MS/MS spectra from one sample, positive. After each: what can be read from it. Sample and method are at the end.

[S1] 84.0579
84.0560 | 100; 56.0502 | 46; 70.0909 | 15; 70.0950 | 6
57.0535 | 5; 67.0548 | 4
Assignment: Fragments with one fitting formula: 67.0548 C5H7+, 56.0502 C3H6N+. It comes off at 525 s.

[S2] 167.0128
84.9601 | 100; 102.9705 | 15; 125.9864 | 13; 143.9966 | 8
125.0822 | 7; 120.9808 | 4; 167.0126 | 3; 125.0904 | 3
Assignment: Reads as inorganic or metal-containing ion. It comes off at 527 s.

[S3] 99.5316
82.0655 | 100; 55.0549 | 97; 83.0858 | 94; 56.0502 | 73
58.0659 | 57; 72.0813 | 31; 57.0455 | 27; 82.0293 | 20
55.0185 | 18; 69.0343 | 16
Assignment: Unknown. It comes off at 528 s.

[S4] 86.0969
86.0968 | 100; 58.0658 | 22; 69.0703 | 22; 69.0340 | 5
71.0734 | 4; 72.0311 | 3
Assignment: C5H12N+; most likely C5H11N as [M+H]+. No structure assigned. It comes off at 530 s.
Assigned peaks: 58.0658: C3H8N+ loss of C2H4 | 69.0703: C5H9+ loss of NH3 | 86.0968: precursor
Ranked candidates for C5H11N [M+H]+: Piperidine, C1CCNCC1 (0.20) | 3-methylbutan-1-imine, CC(C)CC=N (0.10) | 2-methylbutan-1-imine, CCC(C)C=N (0.04) | other (0.66)

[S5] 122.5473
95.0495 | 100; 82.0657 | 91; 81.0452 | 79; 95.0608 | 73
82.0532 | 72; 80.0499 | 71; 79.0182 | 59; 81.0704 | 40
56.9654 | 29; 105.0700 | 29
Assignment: Unassigned. It comes off at 531 s.

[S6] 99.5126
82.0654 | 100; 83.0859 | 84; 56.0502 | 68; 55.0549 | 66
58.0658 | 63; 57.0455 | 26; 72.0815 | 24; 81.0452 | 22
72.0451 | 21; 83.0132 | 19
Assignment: Unknown. It comes off at 536 s.

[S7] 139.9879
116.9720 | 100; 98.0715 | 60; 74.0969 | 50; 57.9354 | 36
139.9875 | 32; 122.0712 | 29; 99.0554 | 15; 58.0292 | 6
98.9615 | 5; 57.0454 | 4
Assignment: No annotation. It comes off at 538 s.

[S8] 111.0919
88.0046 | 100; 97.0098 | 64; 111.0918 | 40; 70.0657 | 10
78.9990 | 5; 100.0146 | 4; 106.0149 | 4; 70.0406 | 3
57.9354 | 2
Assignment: Ion formula C6H11N2+; adduct and structure open. A better scan would help confirm this. Some main peaks are unassigned, so the spectrum may be mixed. It comes off at 539 s.

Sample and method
Mass spectrometer: Q Exactive Plus
Study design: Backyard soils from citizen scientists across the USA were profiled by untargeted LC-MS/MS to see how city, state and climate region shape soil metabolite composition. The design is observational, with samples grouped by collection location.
Material: backyard soil
Setting: city: Oklahoma City
State: OK
Method: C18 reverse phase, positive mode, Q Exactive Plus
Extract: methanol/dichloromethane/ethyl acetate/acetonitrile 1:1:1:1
Data set: Universtiy of Oklahoma USA soils 2019
